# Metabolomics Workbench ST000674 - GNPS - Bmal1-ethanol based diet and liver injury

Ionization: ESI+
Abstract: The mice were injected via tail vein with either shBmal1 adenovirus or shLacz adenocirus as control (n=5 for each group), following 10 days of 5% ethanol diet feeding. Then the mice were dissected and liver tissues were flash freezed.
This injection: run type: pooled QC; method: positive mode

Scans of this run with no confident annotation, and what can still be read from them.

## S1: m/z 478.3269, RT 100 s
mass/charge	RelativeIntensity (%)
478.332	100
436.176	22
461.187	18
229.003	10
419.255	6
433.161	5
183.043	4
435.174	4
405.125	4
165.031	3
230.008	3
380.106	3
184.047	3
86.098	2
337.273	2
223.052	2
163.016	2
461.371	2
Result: Neutral losses: C3H9N to 419.255. By mass alone: 86.098 C5H12N+.

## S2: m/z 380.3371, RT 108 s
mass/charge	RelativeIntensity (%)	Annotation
195.123	100	C8H19O5+
363.312	66	C20H43O5+ loss of NH3
380.338	45	precursor
320.199	42
89.061	17
133.086	17
251.047	15
177.112	6
319.195	6
151.097	4
Result: Likely 3,6,9,12-Tetraoxatetracosan-1-ol, CCCCCCCCCCCCOCCOCCOCCOCCO or a close isomer (C20H42O5, [M+NH4]+).
Candidates for C20H42O5 [M+NH4]+, with the chance of each: 3,6,9,12-Tetraoxatetracosan-1-ol, CCCCCCCCCCCCOCCOCCOCCOCCO (0.76); 2-[2-[2-[2-(3-methylundecoxy)ethoxy]ethoxy]ethoxy]ethanol, CCCCCCCCC(C)CCOCCOCCOCCOCCO (0.04); something else (0.20)

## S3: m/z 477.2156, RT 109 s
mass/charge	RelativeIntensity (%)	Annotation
435.170	100	C19H33O7P2+ loss of C3H6
477.218	73	precursor
229.003	61	C5H11O6P2+
183.042	26
165.032	17	C5H10O4P+
379.107	16	C15H25O7P2+ loss of C7H14
417.142	7
117.010	6
147.020	5	C5H8O3P+
361.096	3
159.023	2
417.176	2
Result: Tentative composition C22H39O7P2+. Class: Benzene and substituted derivatives.

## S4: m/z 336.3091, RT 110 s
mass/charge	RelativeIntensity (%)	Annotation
151.097	100	C6H15O4+
319.286	48	C18H39O4+ loss of NH3
336.309	38	precursor
89.061	24
133.088	8
169.158	8
107.071	3
Result: Tentatively Triethylene Glycol Monododecyl Ether, CCCCCCCCCCCCOCCOCCOCCO or a related isomer (C18H38O4, [M+NH4]+).
Candidates for C18H38O4 [M+NH4]+, with the chance of each: Triethylene Glycol Monododecyl Ether, CCCCCCCCCCCCOCCOCCOCCO (0.70); 2-[2-[2-(10-methylundecoxy)ethoxy]ethoxy]ethanol, CC(C)CCCCCCCCCOCCOCCOCCO (0.06); 2-[2-[2-(3-methylundecoxy)ethoxy]ethoxy]ethanol, CCCCCCCCC(C)CCOCCOCCOCCO (0.05); 2-[2-[2-(9-methylundecoxy)ethoxy]ethoxy]ethanol, CCC(C)CCCCCCCCOCCOCCOCCO (0.04); 2-[2-[2-(5-methylundecoxy)ethoxy]ethoxy]ethanol, CCCCCCC(C)CCCCOCCOCCOCCO (0.03); something else (0.12)

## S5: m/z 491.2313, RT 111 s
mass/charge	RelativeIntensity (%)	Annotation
435.170	100	C19H33O7P2+ loss of C4H8
229.002	43	C5H11O6P2+
491.234	20	precursor
183.041	18
165.031	10	C5H10O4P+
379.107	9	C15H25O7P2+
117.011	5
147.019	4
Result: Tentative composition C23H41O7P2+.

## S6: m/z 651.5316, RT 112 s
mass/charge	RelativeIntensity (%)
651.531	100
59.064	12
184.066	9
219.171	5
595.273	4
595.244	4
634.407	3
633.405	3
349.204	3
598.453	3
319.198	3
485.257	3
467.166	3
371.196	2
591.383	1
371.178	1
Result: Composition C38H71N2O6+; not identified further. Another ion of the same compound would help confirm this.

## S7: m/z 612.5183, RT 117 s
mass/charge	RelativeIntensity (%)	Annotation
577.482	100	C36H65O5+ loss of H2O + NH3
595.492	26	C36H67O6+ loss of NH3
559.470	24	C36H63O4+ loss of 2 H2O + NH3
612.515	18	precursor
435.350	6
541.460	5	C36H61O3+ loss of H9NO3
391.354	5
405.372	5	C27H49O2+
595.259	4
279.231	4	C18H31O2+
523.446	4
539.196	3
522.356	3
165.127	2
553.290	2
Result: Likely formula C36H66O6 ([M+NH4]+, ion C36H70NO6+).

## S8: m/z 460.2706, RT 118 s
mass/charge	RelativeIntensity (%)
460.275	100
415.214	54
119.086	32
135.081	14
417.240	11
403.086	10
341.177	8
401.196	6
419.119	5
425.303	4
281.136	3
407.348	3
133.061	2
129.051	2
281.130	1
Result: Neutral losses: C2H7N to 415.214. By mass alone: 135.081 C9H11O+, 119.086 C9H11+.
